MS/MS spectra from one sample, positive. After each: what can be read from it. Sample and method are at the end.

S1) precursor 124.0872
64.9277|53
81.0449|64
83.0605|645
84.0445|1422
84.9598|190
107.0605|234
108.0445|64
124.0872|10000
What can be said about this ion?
Tentative composition C6H10N3+. Observed at 6.2 min.

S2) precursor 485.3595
53.9272|229
53.9286|422
57.0704|1576 C4H9+
58.0737|406
69.0701|174
71.0858|1337 C5H11+
72.0891|367
73.0650|206
85.1012|1033 C6H13+
86.1046|338
87.0441|190
89.0598|5278
90.0631|1407
91.0641|575
91.8893|175
133.0863|2595
134.0896|1099
135.0906|409
177.1122|553
178.1158|203
179.1168|216
283.1753|227
284.1785|687
285.1802|826
321.2761|854 C19H38NaO2+
322.2797|266
467.3847|207
485.3600|10000 C29H50NaO4+ precursor
Which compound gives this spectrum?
Ion C29H50NaO4+, likely [M+Na]+ of C29H50O4; structure open. Class: Prenol lipids. Another ion of the same compound would help confirm this. Observed at 6.2 min.

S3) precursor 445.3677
149.0963|2467 C10H13O+
165.0912|10000 C10H13O2+
166.0945|1189
179.0706|679 C10H11O3+
205.1228|431 C13H17O2+
207.0655|766
377.2062|313
What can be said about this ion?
Ion C29H49O3+, likely [M+H]+ of C29H48O3; structure open. Class: Prenol lipids. Observed at 6.3 min.
Candidates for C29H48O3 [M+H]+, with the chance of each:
- Cc1c(C)c2c(c(C)c1O)CC(=O)C(C)(CCCC(C)CCCC(C)CCCC(C)C)O2: 0.06
- Cc1c(C)c2c(c(C)c1O)CCC(C)(CCCC(C)CCCC(C)CCCC(C)C=O)O2 (in silico): 0.03
- Cc1c(C)c2c(c(C)c1O)CCC(C)(C(=O)CCC(C)CCCC(C)CCCC(C)C)O2 (in silico): 0.03
- something else: 0.88

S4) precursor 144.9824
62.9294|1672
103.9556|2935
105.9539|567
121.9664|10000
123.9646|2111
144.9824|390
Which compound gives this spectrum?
Likely inorganic or metal-containing ion. Observed at 6.3 min.

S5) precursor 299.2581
55.0547|1483 C4H7+
57.0704|5293 C4H9+
67.0546|2527 C5H7+
69.0702|3821 C5H9+
71.0858|4690 C5H11+
79.0544|1121 C6H7+
81.0700|6240 C6H9+
83.0857|4089 C6H11+
89.0598|10000
93.0700|1064 C7H9+
95.0855|4902 C7H11+
97.1012|3384 C7H13+
107.0858|1578 C8H11+
109.1014|2803 C8H13+
111.1171|2157 C8H15+
119.0857|939 C9H11+
121.1013|1104 C9H13+
123.1170|2996 C9H15+
133.0862|4172
135.1170|999 C10H15+
141.1278|3118 C9H17O+
163.1481|986 C12H19+
177.1124|1132
184.8893|1448
186.9124|1349
245.2265|1179 C18H29+
283.1749|2751
299.2581|1159 C18H35O3+ precursor
Identity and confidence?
Ion C18H35O3+, likely [M+H]+ of C18H34O3; structure open. Class: Fatty Acyls. Observed at 6.3 min.
Candidates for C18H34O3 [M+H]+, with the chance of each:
- 9-Oxooctadecanoic acid, CCCCCCCCCC(=O)CCCCCCCC(=O)O: 0.30
- 10-Oxooctadecanoic acid, CCCCCCCCC(=O)CCCCCCCCC(=O)O: 0.05
- FA 18:1+1O, CCCCCCCCC1OC1CCCCCCCC(=O)O: 0.04
- something else: 0.61

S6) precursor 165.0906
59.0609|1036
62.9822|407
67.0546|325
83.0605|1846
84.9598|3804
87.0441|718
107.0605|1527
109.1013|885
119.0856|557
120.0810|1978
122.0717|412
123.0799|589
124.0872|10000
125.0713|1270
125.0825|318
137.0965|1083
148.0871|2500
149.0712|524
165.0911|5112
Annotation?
Neutral losses: CO to 137.0965. Fragments with one fitting formula: 148.0871 C8H10N3+, 137.0965 C9H13O+, 125.0713 C6H9N2O+, 124.0872 C6H10N3+, 120.0810 C8H10N+, 119.0856 C9H11+, 109.1013 C8H13+, 107.0605 C6H7N2+, 87.0441 C4H7O2+, 59.0609 C2H7N2+. Observed at 6.3 min.

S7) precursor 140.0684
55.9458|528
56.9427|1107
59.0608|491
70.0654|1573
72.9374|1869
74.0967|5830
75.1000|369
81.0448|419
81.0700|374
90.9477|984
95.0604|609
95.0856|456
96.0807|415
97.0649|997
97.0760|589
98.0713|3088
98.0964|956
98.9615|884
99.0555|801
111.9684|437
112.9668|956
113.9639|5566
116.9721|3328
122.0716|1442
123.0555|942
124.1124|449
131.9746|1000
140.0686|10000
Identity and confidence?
Fragments with one fitting formula: 99.0555 C4H7N2O+, 98.0713 C4H8N3+, 95.0604 C5H7N2+, 81.0448 C4H5N2+, 70.0654 C4H8N+, 59.0608 C2H7N2+. Observed at 6.3 min.

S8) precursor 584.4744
57.0703|3674 C4H9+
59.0496|660 C3H7O+
71.0858|3994 C5H11+
73.0651|531 C4H9O+
83.0858|401 C6H11+
85.1013|2515 C6H13+
87.0441|882 C4H7O2+
89.0597|10000 C4H9O2+
90.0632|396
99.1170|434 C7H15+
103.0390|659 C4H7O3+
117.0913|367
131.0704|494 C6H11O3+
133.0862|5820 C6H13O3+
134.0896|446
177.1123|1320 C8H17O4+
371.2268|492 C16H35O9+
What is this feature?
[M+NH4]+ of C30H62O9; a weak lead is CCCCCCCCCCCCCCOCCOCCOCCOCCOCCOCCOCCOCCO or something close to it. Class: Organooxygen compounds. Observed at 6.3 min.
Candidates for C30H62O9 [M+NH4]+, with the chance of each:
- CCCCCCCCCCCCCCOCCOCCOCCOCCOCCOCCOCCOCCO: 0.51
- something else: 0.49

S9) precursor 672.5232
57.0704|3367 C4H9+
59.0496|537 C3H7O+
69.0702|503 C5H9+
71.0858|2986 C5H11+
73.0651|646 C4H9O+
83.0856|557 C6H11+
85.1013|2429 C6H13+
87.0441|942 C4H7O2+
89.0598|10000 C4H9O2+
90.9767|550
91.8881|497
95.0856|338
97.1012|602 C7H13+
105.0699|386
117.0913|660 C6H13O2+
133.0862|5376 C6H13O3+
177.1125|1108 C8H17O4+
309.2789|675 C20H37O2+
355.2628|422 C24H35O2+
357.2804|339
Annotation?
[M+NH4]+ of C34H70O11; a weak lead is CCCCCCCCCCCCCCOCCOCCOCCOCCOCCOCCOCCOCCOCCOCCO or something close to it. Class: Organooxygen compounds. Observed at 6.4 min.
Candidates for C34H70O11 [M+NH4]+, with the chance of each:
- CCCCCCCCCCCCCCOCCOCCOCCOCCOCCOCCOCCOCCOCCOCCO: 0.58
- something else: 0.42

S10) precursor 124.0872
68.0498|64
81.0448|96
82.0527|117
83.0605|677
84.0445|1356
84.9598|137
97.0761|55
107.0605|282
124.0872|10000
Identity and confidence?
Ion formula C6H10N3+; adduct and structure open. Observed at 6.4 min.

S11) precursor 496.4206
57.0704|3926 C4H9+
69.0703|370
71.0859|3794 C5H11+
83.0857|427 C6H11+
85.1013|2593 C6H13+
87.0441|554 C4H7O2+
89.0598|10000
90.0632|450
103.0390|438 C4H7O3+
133.0863|4524
134.0895|374
177.1124|995
283.1752|1857 C12H27O7+
479.3945|378
What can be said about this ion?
[M+NH4]+ of C26H54O7; a weak lead is 3,6,9,12,15,18-Hexaoxadotriacontan-1-ol, CCCCCCCCCCCCCCOCCOCCOCCOCCOCCOCCO or something close to it. Class: Organooxygen compounds. Observed at 6.4 min.
Candidates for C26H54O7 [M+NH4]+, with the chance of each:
- 3,6,9,12,15,18-Hexaoxadotriacontan-1-ol, CCCCCCCCCCCCCCOCCOCCOCCOCCOCCOCCO: 0.58
- something else: 0.42

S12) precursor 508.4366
57.0704|1904 C4H9+
67.0546|587 C5H7+
69.0701|679 C5H9+
71.0858|2089 C5H11+
81.0699|930 C6H9+
85.1013|1736 C6H13+
89.0598|3030
90.9766|1848
95.0855|1230 C7H11+
97.1013|961 C7H13+
98.9839|665
103.0391|1192 C4H7O3+
105.0702|630 C8H9+
109.1013|848 C8H13+
123.1168|583 C9H15+
133.0862|1824
135.1169|762 C10H15+
137.1329|601 C10H17+
142.0269|1056 C6H6O4+•
149.0963|5522 C10H13O+
149.1325|665 C11H17+
158.9641|606
165.0911|10000 C10H13O2+
166.0948|972
189.1276|742 C13H17O+
205.1225|978 C13H17O2+
373.2711|634
427.3585|1027 C29H47O2+
Identity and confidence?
Tentative composition C31H58NO4+. Observed at 6.4 min.

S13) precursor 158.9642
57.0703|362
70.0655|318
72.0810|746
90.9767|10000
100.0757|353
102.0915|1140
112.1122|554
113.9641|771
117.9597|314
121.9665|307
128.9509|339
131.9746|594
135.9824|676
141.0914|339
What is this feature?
Likely inorganic or metal-containing ion. A better scan would help confirm this. Observed at 6.4 min.

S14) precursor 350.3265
57.0704|2133 C4H9+
71.0858|2303 C5H11+
85.1013|1493 C6H13+
89.0597|9297
90.0631|479
107.0704|490 C4H11O3+
133.0862|1949
151.0966|10000 C6H15O4+
152.0999|610
333.3000|394
What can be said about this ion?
[M+NH4]+ of C19H40O4; a weak lead is 2-[2-(2-tridecoxyethoxy)ethoxy]ethanol, CCCCCCCCCCCCCOCCOCCOCCO or something close to it. Class: Organooxygen compounds. Observed at 6.4 min.
Candidates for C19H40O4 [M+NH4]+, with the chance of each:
- 2-[2-(2-tridecoxyethoxy)ethoxy]ethanol, CCCCCCCCCCCCCOCCOCCOCCO: 0.59
- 2-[2-[2-(11-methyldodecoxy)ethoxy]ethoxy]ethanol, CC(C)CCCCCCCCCCOCCOCCOCCO: 0.07
- something else: 0.34

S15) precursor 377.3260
57.0704|2742 C4H9+
70.0654|756
71.0858|2286 C5H11+
85.1013|1338 C6H13+
87.0441|323
89.0597|10000
90.0631|325
90.9767|657
107.0704|675 C4H11O3+
133.0862|4014
151.0967|1005 C6H15O4+
177.1122|707
195.1232|4026 C8H19O5+
196.1266|394
Identity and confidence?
[M+H]+ of C21H44O5; a weak lead is 2-[2-[2-(2-tridecoxyethoxy)ethoxy]ethoxy]ethanol, CCCCCCCCCCCCCOCCOCCOCCOCCO or something close to it. Class: Organooxygen compounds. Observed at 6.4 min.
Candidates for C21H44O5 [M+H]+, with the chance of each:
- 2-[2-[2-(2-tridecoxyethoxy)ethoxy]ethoxy]ethanol, CCCCCCCCCCCCCOCCOCCOCCOCCO: 0.57
- something else: 0.43

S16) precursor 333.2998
57.0703|2573 C4H9+
71.0858|2815 C5H11+
81.0703|340
85.1012|1686 C6H13+
89.0597|10000
90.0632|623
107.0705|476 C4H11O3+
109.1015|309
113.0599|335
133.0861|1198
149.0599|1675
149.0964|676
150.0631|1407
151.0966|4641 C6H15O4+
Best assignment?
[M+H]+ of C19H40O4; a weak lead is 2-[2-(2-tridecoxyethoxy)ethoxy]ethanol, CCCCCCCCCCCCCOCCOCCOCCO or something close to it. Class: Organooxygen compounds. Observed at 6.4 min.
Candidates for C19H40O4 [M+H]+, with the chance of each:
- 2-[2-(2-tridecoxyethoxy)ethoxy]ethanol, CCCCCCCCCCCCCOCCOCCOCCO: 0.63
- 2-[2-[2-(11-methyldodecoxy)ethoxy]ethoxy]ethanol, CC(C)CCCCCCCCCCOCCOCCOCCO: 0.04
- something else: 0.33

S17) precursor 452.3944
57.0704|3501 C4H9+
58.0737|358
71.0858|3699 C5H11+
83.0857|501 C6H11+
85.1013|2825 C6H13+
87.0442|354
89.0597|10000
90.0630|546
103.0391|464 C4H7O3+
133.0862|6460
151.0963|531 C6H15O4+
177.1123|932
195.1233|316
239.1489|4229 C10H23O6+
240.1519|515
435.3681|1460 C24H51O6+
436.3713|481
What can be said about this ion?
[M+NH4]+ of C24H50O6; a weak lead is CCCCCCCCCCCCCCOCCOCCOCCOCCOCCO or something close to it. Class: Organooxygen compounds. Observed at 6.4 min.
Candidates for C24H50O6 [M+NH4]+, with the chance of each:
- CCCCCCCCCCCCCCOCCOCCOCCOCCOCCO: 0.55
- something else: 0.45

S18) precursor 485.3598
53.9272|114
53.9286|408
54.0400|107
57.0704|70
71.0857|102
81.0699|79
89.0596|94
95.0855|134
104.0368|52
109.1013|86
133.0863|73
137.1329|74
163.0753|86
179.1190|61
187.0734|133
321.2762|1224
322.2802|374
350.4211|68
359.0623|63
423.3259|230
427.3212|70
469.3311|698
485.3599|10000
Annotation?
Ion formula C29H50NaO4+; adduct and structure open. Another ion of the same compound would help confirm this. Observed at 6.4 min.

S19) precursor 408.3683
57.0704|4670 C4H9+
59.0496|349
69.0702|525 C5H9+
71.0858|4243 C5H11+
81.0700|450 C6H9+
83.0856|466 C6H11+
85.1013|3049 C6H13+
89.0598|10000
90.0631|307
95.0854|323
97.1012|316
99.1169|313
103.0390|353
107.0704|478 C4H11O3+
109.1013|401 C8H13+
123.1171|303
133.0862|4893
149.0962|1112 C10H13O+
150.0997|306
151.0755|470
151.0967|528 C6H15O4+
177.1124|894
195.1232|6919 C8H19O5+
196.1265|654
391.3421|2216 C22H47O5+
392.3456|730
Which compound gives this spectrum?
[M+NH4]+ of C22H46O5; a weak lead is 2-[2-[2-(2-tetradecoxyethoxy)ethoxy]ethoxy]ethanol, CCCCCCCCCCCCCCOCCOCCOCCOCCO or something close to it. Class: Organooxygen compounds. Observed at 6.4 min.
Candidates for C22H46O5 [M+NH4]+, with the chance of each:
- 2-[2-[2-(2-tetradecoxyethoxy)ethoxy]ethoxy]ethanol, CCCCCCCCCCCCCCOCCOCCOCCOCCO: 0.68
- something else: 0.32

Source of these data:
Organism: Homo sapiens
Mass spectrometer: Q Exactive
Study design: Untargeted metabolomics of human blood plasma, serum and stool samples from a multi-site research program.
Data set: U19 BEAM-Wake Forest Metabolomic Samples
Keywords: Serum, Plasma, Fecal
Accession: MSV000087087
